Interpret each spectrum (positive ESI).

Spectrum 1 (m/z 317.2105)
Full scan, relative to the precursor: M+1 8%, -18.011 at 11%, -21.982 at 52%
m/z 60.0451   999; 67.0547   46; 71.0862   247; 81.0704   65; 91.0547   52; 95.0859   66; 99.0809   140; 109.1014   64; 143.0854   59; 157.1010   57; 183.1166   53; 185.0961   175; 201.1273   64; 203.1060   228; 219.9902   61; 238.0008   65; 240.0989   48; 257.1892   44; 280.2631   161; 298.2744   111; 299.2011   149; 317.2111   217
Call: Main product ions: 203.1060 C13H15O2+, 71.0862 C5H11+. Best ion formula, uncertain: C20H29O3+. Elutes at 690 s. Energy setting: 30.

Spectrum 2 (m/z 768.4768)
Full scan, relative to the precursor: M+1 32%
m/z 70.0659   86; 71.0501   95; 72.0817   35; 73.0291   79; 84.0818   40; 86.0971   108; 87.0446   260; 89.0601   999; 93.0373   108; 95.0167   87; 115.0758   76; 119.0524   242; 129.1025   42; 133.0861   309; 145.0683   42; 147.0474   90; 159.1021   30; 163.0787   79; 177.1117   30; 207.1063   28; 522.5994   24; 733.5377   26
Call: Low-mass fragments fit 133.0861 C6H13O3+, 89.0601 C4H9O2+, 87.0446 C4H7O2+, 86.0971 C5H12N+, 73.0291 C3H5O2+. Possible markers: 133.0861 (polyethylene glycol unit), 89.0601 (polyethylene glycol unit). Elutes at 651 s. Energy setting: 30.

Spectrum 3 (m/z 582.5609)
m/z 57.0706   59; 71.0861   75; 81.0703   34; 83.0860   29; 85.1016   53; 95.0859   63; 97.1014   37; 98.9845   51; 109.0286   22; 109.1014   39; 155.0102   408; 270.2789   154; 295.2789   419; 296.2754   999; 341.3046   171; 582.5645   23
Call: Low-mass fragments fit 95.0859 C7H11+, 85.1016 C6H13+, 71.0861 C5H11+, 57.0706 C4H9+. The spectrum may be mixed. Elutes at 758 s. Energy setting: 30.

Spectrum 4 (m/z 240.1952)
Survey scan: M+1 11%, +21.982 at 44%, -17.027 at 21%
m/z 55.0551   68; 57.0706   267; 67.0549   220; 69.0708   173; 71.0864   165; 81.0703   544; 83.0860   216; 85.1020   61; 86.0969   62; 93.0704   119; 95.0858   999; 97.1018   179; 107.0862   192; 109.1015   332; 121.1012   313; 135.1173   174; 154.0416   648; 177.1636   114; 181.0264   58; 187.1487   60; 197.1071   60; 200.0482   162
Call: Main product ions: 109.1015 C8H13+, 95.0858 C7H11+, 81.0703 C6H9+. Likely formula C14H22O2 ([M+NH4]+, ion C14H26NO2+). Elutes at 767 s. Energy setting: 30.

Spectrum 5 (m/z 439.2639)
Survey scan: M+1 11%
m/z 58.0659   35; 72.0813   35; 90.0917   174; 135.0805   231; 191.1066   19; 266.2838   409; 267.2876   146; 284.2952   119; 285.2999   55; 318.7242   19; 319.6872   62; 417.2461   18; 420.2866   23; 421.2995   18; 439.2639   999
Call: Candidate ion formulas, none certain: C19H39N2O9+ 0.28. Low-mass fragments fit 135.0805 C9H11O+, 90.0917 C4H12NO+, 72.0813 C4H10N+. Elutes at 640 s. Energy setting: 30.

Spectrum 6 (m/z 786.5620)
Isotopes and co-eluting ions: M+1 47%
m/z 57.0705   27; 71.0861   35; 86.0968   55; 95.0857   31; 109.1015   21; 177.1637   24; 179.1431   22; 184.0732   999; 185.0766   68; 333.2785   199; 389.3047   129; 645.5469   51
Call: Main product ions: 389.3047 C25H41O3+, 333.2785 C22H37O2+, 184.0732 C5H15NO4P+. Best ion formula, uncertain: C43H81NO9P+. Elutes at 761 s. Energy setting: 30.

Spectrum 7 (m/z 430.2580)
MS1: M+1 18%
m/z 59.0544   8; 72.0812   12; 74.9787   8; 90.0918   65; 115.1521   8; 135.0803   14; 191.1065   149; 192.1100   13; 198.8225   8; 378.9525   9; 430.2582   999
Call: Main product ions: 191.1065 C12H15O2+, 135.0803 C9H11O+, 90.0918 C4H12NO+, 72.0812 C4H10N+. Best ion formula, uncertain: C25H36NO5+. Elutes at 668 s. Energy setting: 30.

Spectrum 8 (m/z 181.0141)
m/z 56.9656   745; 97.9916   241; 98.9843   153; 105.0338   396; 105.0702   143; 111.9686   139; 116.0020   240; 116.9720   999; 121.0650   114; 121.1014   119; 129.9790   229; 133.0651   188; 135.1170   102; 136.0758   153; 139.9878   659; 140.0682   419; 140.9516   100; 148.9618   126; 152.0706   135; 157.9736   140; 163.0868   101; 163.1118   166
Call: Likely nickel adduct ion: NiC6H9N3+. The spectrum may be mixed. Elutes at 624 s. Energy setting: 30.

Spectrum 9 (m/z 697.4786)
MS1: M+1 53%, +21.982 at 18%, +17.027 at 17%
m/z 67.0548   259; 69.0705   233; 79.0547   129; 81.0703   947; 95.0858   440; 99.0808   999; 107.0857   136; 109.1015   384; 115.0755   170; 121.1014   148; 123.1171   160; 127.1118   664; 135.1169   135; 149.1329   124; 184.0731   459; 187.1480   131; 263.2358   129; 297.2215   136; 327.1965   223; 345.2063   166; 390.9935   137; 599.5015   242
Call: Candidate ion formulas, none certain: C39H70O8P+ 0.81; C41H65N2O7+ 0.08. The first would be C39H69O8P as [M+H]+. If C39H70O8P+: fragment formulas: 99.0808 C6H11O+, 81.0703 C6H9+. Elutes at 747 s. Energy setting: 30.

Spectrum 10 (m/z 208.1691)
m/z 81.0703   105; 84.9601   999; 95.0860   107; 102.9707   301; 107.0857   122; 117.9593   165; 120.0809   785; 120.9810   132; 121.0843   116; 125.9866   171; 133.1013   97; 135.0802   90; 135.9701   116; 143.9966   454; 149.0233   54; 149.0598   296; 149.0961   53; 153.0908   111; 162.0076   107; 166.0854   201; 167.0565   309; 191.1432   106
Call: Ion formula C13H22NO+; adduct and structure open. Another ion of the same compound would help confirm this. Much of the strong signal is not assigned to this ion. The spectrum may be mixed. Elutes at 705 s. Energy setting: 30.

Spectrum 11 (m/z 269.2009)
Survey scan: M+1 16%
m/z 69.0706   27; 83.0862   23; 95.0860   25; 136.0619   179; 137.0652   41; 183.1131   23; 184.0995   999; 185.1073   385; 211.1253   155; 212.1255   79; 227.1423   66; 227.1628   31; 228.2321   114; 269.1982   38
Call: Best ion formula, uncertain: C18H25N2+. The call may need more than this one scan. Elutes at 700 s. Energy setting: 30.
Structure candidates for C18H24N2 [M+H]+, most likely first: 39% 6PPD, CC(C)CC(C)Nc1ccc(Nc2ccccc2)cc1; 9% N-(4-Methylpentan-2-yl)-N-phenylbenzene-1,4-diamine, CC(C)CC(C)N(c1ccccc1)c1ccc(N)cc1; 4% 4-N-(3-methylpentan-2-yl)-1-N-phenylbenzene-1,4-diamine, CCC(C)C(C)Nc1ccc(Nc2ccccc2)cc1; 48% other

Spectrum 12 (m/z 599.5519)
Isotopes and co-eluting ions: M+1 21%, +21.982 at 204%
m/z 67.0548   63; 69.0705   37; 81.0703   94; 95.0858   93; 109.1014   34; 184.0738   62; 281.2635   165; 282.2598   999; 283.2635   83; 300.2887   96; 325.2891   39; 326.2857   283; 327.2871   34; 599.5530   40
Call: Low-mass fragments fit 95.0858 C7H11+, 81.0703 C6H9+, 67.0548 C5H7+. Elutes at 740 s. Energy setting: 30.

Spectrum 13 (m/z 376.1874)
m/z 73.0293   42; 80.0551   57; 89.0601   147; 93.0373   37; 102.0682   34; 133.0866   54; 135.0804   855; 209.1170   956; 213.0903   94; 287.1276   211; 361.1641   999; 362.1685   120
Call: Candidate ion formulas, none certain: C17H31NO6P+ 0.13. Low-mass fragments fit 135.0804 C9H11O+, 133.0866 C6H13O3+, 89.0601 C4H9O2+. The spectrum may be mixed. Elutes at 652 s. Energy setting: 30.

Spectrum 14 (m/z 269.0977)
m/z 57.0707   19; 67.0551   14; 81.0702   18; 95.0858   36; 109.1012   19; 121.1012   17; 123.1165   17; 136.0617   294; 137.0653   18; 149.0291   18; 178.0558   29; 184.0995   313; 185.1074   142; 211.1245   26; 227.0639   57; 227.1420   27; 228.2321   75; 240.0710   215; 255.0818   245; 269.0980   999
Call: Low-mass fragments fit 136.0617 C5H6N5+, 109.1012 C8H13+, 95.0858 C7H11+, 81.0702 C6H9+. Possible markers: 136.0617 (protonated adenine). Elutes at 720 s. Energy setting: 30.

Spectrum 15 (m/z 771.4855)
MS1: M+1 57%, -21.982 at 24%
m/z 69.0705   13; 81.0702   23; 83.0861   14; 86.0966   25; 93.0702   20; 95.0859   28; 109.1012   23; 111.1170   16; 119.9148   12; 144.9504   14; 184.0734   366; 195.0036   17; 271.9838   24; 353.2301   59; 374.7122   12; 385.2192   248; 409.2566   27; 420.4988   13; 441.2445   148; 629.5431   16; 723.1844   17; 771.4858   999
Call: Low-mass fragments fit 109.1012 C8H13+, 95.0859 C7H11+, 93.0702 C7H9+, 86.0966 C5H12N+, 81.0702 C6H9+. Elutes at 761 s. Energy setting: 30.

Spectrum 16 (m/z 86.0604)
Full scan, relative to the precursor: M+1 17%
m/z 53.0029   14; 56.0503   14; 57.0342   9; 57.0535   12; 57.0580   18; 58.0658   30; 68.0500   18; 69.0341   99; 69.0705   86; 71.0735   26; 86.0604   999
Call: Precursor loses NH3 to 69.0341, H2O to 68.0500, CO to 58.0658, CH2O to 56.0503. Low-mass fragments fit 69.0341 C4H5O+, 68.0500 C4H6N+, 58.0658 C3H8N+, 57.0342 C3H5O+. Elutes at 738 s. Energy setting: 30.

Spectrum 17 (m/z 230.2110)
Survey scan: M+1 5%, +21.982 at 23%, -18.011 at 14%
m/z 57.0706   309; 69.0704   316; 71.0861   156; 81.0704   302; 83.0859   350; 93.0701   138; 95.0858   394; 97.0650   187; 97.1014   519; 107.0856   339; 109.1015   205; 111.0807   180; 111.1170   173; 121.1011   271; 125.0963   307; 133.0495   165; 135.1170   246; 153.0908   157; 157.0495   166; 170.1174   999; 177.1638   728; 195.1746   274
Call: Assigned ions: 177.1638 C13H21+, 97.1014 C7H13+, 95.0858 C7H11+, 83.0859 C6H11+. Likely formula C13H27NO2 ([M+H]+, ion C13H28NO2+). Likely class: Fatty Acyls. Elutes at 719 s. Energy setting: 30.
Structure candidates for C13H27NO2 [M+H]+, most likely first: 7% NC(=O)CCCCCCCCCCCCO (in silico); 5% 13-amino-tridecanoic acid, NCCCCCCCCCCCCC(=O)O; 5% 12-aminotridecanoic acid, CC(N)CCCCCCCCCCC(=O)O; 83% other

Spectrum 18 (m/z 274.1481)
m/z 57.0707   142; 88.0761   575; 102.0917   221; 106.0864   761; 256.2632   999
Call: Low-mass fragments fit 106.0864 C4H12NO2+, 102.0917 C5H12NO+, 88.0761 C4H10NO+. The spectrum may be mixed. Elutes at 737 s. Energy setting: 30.

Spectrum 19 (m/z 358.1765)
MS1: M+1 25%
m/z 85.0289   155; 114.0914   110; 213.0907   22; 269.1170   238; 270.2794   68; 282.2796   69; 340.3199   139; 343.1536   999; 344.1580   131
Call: Candidate ion formulas, none certain: C17H29NO5P+ 0.38; C19H24N3O4+ 0.16. Low-mass fragments fit 114.0914 C6H12NO+, 85.0289 C4H5O2+. Elutes at 767 s. Energy setting: 30.

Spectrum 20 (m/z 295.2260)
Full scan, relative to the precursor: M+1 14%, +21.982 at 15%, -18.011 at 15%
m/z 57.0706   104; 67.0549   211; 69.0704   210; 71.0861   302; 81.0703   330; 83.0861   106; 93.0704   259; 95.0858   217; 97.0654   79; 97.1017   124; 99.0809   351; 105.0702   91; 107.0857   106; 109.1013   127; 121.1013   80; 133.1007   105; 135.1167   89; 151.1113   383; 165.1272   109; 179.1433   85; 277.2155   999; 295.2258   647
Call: Fragments: 151.1113 C10H15O+, 99.0809 C6H11O+, 95.0858 C7H11+, 93.0704 C7H9+, 81.0703 C6H9+, 71.0861 C5H11+. Ion formula C18H31O3+; adduct and structure open. Elutes at 670 s. Energy setting: 30.

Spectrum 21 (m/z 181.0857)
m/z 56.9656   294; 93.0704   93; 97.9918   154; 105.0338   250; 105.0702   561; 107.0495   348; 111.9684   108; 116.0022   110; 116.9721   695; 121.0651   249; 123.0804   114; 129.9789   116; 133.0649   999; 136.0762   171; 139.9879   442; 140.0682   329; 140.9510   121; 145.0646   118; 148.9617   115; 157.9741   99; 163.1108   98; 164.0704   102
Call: Main product ions: 133.0649 C9H9O+, 105.0702 C8H9+. Likely formula C10H12O3 ([M+H]+, ion C10H13O3+). The spectrum may be mixed. Elutes at 623 s. Energy setting: 30.

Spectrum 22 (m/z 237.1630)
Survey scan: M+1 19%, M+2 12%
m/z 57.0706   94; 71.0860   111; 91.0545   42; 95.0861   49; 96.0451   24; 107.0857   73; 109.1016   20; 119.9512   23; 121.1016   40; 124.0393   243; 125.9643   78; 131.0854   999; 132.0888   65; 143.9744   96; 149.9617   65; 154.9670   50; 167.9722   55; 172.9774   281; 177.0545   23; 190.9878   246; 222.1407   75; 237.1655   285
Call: Best ion formula, uncertain: C18H21+. The call may need more than this one scan. Elutes at 747 s. Energy setting: 30.
Structure candidates, most likely first: 6% 1,1-bis(3,5-dimethylphenyl)ethanol, Cc1cc(C)cc(C(C)(O)c2cc(C)cc(C)c2)c1 as [M+H-H2O]+; 4% 4-[1-(3,4-dimethylphenyl)ethenyl]-1,2-dimethylbenzene, C=C(c1ccc(C)c(C)c1)c1ccc(C)c(C)c1 as [M+H]+; 3% 1-[1-(3,5-dimethylphenyl)ethenyl]-3,5-dimethylbenzene, C=C(c1cc(C)cc(C)c1)c1cc(C)cc(C)c1 as [M+H]+; 87% other

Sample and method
Organism or sample type: Mus musculus
MS platform: Thermo Q Exactive Orbitrap
Strain: C57BL/6
Treatment: unilateral ischemia-reperfusion (UIR)
Material: kidney
Method: positive mode
Time: day 21 after surgery
Project: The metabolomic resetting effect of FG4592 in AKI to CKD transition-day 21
